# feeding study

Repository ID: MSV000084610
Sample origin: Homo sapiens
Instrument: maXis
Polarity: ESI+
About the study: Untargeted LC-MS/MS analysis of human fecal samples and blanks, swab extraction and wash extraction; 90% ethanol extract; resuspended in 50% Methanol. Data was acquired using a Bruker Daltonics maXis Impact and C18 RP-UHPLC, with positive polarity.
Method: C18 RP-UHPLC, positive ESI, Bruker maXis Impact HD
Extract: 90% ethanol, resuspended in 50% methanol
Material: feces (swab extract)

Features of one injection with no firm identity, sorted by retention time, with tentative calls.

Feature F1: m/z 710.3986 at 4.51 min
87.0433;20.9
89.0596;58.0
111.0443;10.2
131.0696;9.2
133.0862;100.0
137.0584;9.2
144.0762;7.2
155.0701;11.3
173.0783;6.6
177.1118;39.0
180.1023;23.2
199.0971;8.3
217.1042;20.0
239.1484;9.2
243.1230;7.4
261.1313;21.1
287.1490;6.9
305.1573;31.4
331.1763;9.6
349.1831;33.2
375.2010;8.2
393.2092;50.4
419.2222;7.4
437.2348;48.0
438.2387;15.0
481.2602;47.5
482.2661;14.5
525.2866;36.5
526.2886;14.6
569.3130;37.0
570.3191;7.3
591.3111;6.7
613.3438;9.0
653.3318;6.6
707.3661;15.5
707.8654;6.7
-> Small ions: 89.0596 C4H9O2+, 87.0433 C4H7O2+. Often a marker: 89.0596 (polyethylene glycol unit); isomers are possible. Formula: undetermined. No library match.

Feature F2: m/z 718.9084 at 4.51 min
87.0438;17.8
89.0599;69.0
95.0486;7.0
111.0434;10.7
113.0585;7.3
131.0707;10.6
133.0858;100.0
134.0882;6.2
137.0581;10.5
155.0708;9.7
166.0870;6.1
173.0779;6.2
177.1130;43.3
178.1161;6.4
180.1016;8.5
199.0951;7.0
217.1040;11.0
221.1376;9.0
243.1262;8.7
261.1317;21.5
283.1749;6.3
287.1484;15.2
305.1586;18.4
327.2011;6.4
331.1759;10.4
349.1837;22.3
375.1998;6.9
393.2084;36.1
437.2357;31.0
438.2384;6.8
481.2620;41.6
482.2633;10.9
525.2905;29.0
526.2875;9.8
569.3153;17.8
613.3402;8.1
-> Small ions: 89.0599 C4H9O2+, 87.0438 C4H7O2+. Often a marker: 89.0599 (polyethylene glycol unit); isomers are possible. Formula: undetermined. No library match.

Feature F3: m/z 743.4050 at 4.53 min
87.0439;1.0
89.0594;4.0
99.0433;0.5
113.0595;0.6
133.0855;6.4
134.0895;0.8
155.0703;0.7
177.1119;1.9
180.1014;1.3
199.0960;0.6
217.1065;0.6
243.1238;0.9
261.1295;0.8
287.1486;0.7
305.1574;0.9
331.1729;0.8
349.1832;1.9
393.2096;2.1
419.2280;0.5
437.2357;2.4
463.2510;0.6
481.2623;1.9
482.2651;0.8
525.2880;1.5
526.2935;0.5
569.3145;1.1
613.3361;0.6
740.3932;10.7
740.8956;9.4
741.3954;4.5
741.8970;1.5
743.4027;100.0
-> Small ions: 89.0594 C4H9O2+, 87.0439 C4H7O2+. Often a marker: 89.0594 (polyethylene glycol unit); isomers are possible. Formula: undetermined. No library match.

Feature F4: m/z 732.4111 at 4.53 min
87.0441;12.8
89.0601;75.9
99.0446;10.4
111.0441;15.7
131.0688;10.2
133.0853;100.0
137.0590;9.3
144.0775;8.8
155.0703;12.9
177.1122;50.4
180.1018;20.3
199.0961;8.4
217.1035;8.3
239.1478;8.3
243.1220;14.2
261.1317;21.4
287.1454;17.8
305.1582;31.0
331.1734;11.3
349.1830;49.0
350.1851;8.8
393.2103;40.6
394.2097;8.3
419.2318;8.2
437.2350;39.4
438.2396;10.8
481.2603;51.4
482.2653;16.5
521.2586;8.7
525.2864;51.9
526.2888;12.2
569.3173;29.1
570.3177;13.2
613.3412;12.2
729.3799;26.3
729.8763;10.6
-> Small ions: 89.0601 C4H9O2+, 87.0441 C4H7O2+. Often a marker: 89.0601 (polyethylene glycol unit); isomers are possible. Candidate ion formulas, none certain: C43H58NO9+ (score 0.10, explains 100%). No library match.

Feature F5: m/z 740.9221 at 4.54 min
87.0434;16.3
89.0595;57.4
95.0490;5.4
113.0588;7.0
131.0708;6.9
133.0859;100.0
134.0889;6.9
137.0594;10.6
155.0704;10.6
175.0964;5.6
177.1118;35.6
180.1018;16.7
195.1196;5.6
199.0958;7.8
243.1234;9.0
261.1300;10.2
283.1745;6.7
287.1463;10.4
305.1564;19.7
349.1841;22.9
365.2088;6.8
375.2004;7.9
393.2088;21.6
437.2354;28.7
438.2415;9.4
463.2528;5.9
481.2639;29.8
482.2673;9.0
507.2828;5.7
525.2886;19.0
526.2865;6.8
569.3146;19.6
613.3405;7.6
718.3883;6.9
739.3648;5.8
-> Small ions: 89.0595 C4H9O2+, 87.0434 C4H7O2+. Often a marker: 89.0595 (polyethylene glycol unit); isomers are possible. Formula: undetermined. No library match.

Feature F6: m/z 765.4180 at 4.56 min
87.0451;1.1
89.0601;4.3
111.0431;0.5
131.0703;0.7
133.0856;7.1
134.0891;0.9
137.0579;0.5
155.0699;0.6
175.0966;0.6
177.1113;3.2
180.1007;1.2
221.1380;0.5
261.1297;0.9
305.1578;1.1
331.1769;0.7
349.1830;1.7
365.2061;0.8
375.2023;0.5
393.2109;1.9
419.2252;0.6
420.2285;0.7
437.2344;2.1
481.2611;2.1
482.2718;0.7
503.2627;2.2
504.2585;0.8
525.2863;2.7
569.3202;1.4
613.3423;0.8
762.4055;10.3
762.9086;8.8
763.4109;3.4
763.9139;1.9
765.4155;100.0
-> Small ions: 89.0601 C4H9O2+, 87.0451 C4H7O2+. Often a marker: 89.0601 (polyethylene glycol unit); isomers are possible. Formula: undetermined. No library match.

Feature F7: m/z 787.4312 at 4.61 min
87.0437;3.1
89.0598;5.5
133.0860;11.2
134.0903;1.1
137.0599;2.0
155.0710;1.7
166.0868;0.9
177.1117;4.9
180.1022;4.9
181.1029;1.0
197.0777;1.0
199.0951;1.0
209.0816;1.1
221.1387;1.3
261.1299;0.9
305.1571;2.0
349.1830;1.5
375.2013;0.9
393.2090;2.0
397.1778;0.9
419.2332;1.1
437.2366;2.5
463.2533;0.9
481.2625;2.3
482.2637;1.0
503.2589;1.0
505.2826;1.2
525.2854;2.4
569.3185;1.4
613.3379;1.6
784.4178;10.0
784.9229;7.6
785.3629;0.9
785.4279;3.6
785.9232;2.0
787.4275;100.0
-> Small ions: 89.0598 C4H9O2+, 87.0437 C4H7O2+. Often a marker: 89.0598 (polyethylene glycol unit); isomers are possible. Formula: undetermined. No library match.

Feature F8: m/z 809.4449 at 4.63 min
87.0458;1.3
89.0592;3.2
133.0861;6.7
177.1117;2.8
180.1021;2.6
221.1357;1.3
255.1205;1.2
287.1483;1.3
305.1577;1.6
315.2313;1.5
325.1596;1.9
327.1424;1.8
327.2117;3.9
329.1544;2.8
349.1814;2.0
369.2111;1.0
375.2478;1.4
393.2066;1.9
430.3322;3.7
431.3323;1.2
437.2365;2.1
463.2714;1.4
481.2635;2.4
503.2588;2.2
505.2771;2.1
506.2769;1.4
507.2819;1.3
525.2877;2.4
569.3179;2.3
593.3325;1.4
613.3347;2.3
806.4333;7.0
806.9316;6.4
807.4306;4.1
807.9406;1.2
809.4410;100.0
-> Small ions: 89.0592 C4H9O2+, 87.0458 C4H7O2+. Often a marker: 89.0592 (polyethylene glycol unit); isomers are possible. Formula: undetermined. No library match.

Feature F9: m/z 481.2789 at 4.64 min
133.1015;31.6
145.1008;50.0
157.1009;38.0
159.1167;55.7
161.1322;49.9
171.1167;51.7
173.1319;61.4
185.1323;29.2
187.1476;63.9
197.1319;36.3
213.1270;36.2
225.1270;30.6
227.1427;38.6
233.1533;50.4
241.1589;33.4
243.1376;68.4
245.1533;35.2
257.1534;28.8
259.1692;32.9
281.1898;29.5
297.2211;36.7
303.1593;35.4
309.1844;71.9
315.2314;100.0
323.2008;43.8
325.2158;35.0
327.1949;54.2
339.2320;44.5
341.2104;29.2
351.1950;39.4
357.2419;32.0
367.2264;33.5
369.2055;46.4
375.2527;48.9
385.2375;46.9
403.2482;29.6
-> Ion formula probably C26H41O8+. (p = 0.76).
Fragment ions: m/z 133.1015 C10H13+; m/z 145.1008 C11H13+; m/z 157.1009 C12H13+; m/z 159.1167 C12H15+; m/z 161.1322 C12H17+; m/z 171.1167 C13H15+; m/z 173.1319 C13H17+; m/z 185.1323 C14H17+; m/z 187.1476 C14H19+; m/z 197.1319 C15H17+; m/z 213.1270 C15H17O+; m/z 225.1270 C16H17O+; m/z 227.1427 C16H19O+; m/z 233.1533 C15H21O2+; m/z 241.1589 C17H21O+; m/z 243.1376 C16H19O2+; m/z 245.1533 C16H21O2+; m/z 257.1534 C17H21O2+; m/z 259.1692 C17H23O2+; m/z 297.2211 C21H29O+; m/z 303.1593 C18H23O4+; m/z 315.2314 C21H31O2+; m/z 339.2320 C23H31O2+; m/z 351.1950 C23H27O3+; m/z 357.2419 C23H33O3+; m/z 367.2264 C24H31O3+; m/z 369.2055 C23H29O4+; m/z 375.2527 C23H35O4+; m/z 385.2375 C24H33O4+; m/z 403.2482 C24H35O5+

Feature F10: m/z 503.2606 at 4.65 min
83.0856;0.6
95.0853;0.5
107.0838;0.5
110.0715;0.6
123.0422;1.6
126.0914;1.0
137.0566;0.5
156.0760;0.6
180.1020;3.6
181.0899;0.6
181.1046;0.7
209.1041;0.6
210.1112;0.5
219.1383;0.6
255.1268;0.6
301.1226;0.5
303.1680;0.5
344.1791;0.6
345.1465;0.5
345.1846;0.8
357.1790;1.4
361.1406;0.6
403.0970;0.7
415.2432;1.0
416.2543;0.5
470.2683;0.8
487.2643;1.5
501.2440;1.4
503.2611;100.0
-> Ion formula probably C26H40NaO8+. This ion alone may not settle the call.

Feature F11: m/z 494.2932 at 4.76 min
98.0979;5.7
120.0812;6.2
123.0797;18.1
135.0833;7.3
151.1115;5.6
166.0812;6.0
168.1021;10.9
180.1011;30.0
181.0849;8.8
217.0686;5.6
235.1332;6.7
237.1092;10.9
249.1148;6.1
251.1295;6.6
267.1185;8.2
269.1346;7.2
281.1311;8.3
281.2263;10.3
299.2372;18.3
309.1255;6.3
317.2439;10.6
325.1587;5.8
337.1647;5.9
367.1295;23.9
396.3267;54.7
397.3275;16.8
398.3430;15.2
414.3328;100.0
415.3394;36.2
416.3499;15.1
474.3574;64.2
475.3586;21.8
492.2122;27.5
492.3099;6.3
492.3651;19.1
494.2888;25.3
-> Ion C27H44NO5S+, likely [M+H]+ of C27H43NO5S; structure open. This scan alone may not settle the call. (p = 0.75).
Fragment ions: m/z 98.0979 C6H12N+; m/z 120.0812 C8H10N+; m/z 135.0833 C6H15OS+; m/z 151.1115 C10H15O+; m/z 168.1021 C9H14NO2+; m/z 180.1011 C10H14NO2+; m/z 181.0849 C10H13O3+; m/z 217.0686 C13H13OS+; m/z 235.1332 C14H19O3+; m/z 237.1092 C13H17O4+; m/z 317.2439 C21H33O2+; m/z 396.3267 C27H42NO+; m/z 398.3430 C27H44NO+; m/z 414.3328 C27H44NO2+; m/z 494.2888 C27H44NO5S+ (precursor)

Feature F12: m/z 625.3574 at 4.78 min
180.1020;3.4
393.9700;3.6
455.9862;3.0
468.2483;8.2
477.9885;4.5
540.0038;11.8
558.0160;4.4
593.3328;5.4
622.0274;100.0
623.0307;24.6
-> Ion formula probably C34H49N4O7+. This scan alone may not settle the call. Some main peaks are unassigned, so the spectrum may be mixed.

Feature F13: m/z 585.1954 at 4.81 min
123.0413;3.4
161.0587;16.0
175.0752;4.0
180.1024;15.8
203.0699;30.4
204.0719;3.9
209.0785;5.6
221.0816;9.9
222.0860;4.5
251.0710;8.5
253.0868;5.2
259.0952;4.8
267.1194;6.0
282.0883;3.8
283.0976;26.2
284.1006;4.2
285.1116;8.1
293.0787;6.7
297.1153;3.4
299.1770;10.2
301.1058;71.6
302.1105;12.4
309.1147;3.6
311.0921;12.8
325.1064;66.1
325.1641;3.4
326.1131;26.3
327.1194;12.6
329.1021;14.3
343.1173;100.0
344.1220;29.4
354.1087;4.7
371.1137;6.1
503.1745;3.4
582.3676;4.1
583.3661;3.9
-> Ion formula probably C30H33O12+. (p = 0.73).
Fragment ions: m/z 161.0587 C10H9O2+; m/z 175.0752 C11H11O2+; m/z 203.0699 C12H11O3+; m/z 209.0785 C11H13O4+; m/z 221.0816 C12H13O4+; m/z 251.0710 C16H11O3+; m/z 253.0868 C16H13O3+; m/z 259.0952 C15H15O4+; m/z 283.0976 C17H15O4+; m/z 285.1116 C17H17O4+; m/z 293.0787 C18H13O4+; m/z 299.1770 C23H23+; m/z 301.1058 C17H17O5+; m/z 311.0921 C18H15O5+; m/z 325.1064 C19H17O5+; m/z 329.1021 C18H17O6+; m/z 343.1173 C19H19O6+

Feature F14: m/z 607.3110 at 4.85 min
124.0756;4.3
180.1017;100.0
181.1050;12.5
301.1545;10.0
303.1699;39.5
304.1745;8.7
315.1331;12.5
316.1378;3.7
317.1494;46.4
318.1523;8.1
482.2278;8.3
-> Ion C33H43N4O7+, likely [M+H]+ of C33H42N4O7; structure open. Likely class: Tetrapyrroles and derivatives. (p = 0.87).
Fragment ions: m/z 124.0756 C7H10NO+; m/z 180.1017 C10H14NO2+; m/z 301.1545 C17H21N2O3+; m/z 303.1699 C17H23N2O3+; m/z 317.1494 C17H21N2O4+

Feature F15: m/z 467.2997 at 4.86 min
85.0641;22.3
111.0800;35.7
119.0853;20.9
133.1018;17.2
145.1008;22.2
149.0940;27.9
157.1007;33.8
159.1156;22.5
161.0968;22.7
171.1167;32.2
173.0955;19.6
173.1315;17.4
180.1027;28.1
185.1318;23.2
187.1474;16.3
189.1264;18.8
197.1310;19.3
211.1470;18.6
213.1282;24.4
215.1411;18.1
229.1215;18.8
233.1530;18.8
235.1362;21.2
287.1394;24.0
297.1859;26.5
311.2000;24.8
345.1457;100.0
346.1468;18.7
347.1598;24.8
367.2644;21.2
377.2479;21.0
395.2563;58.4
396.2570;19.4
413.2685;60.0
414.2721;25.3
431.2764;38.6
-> Ion formula probably C26H43O7+. (p = 0.52).
Fragment ions: m/z 85.0641 C5H9O+; m/z 111.0800 C7H11O+; m/z 119.0853 C9H11+; m/z 133.1018 C10H13+; m/z 145.1008 C11H13+; m/z 157.1007 C12H13+; m/z 159.1156 C12H15+; m/z 161.0968 C11H13O+; m/z 171.1167 C13H15+; m/z 173.0955 C12H13O+; m/z 173.1315 C13H17+; m/z 185.1318 C14H17+; m/z 187.1474 C14H19+; m/z 189.1264 C13H17O+; m/z 197.1310 C15H17+; m/z 211.1470 C16H19+; m/z 213.1282 C15H17O+; m/z 215.1411 C15H19O+; m/z 229.1215 C15H17O2+; m/z 233.1530 C15H21O2+; m/z 377.2479 C26H33O2+; m/z 395.2563 C26H35O3+; m/z 413.2685 C26H37O4+; m/z 431.2764 C26H39O5+

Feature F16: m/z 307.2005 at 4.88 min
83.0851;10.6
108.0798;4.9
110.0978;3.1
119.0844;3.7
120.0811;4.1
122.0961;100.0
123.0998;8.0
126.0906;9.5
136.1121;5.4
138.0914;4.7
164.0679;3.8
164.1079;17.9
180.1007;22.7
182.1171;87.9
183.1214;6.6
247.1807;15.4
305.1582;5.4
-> Ion formula probably C17H27N2O3+. (p = 0.51).
Fragment ions: m/z 83.0851 C6H11+; m/z 108.0798 C7H10N+; m/z 120.0811 C8H10N+; m/z 122.0961 C8H12N+; m/z 126.0906 C7H12NO+; m/z 136.1121 C9H14N+; m/z 138.0914 C8H12NO+; m/z 164.1079 C10H14NO+; m/z 180.1007 C10H14NO2+; m/z 182.1171 C10H16NO2+; m/z 247.1807 C15H23N2O+
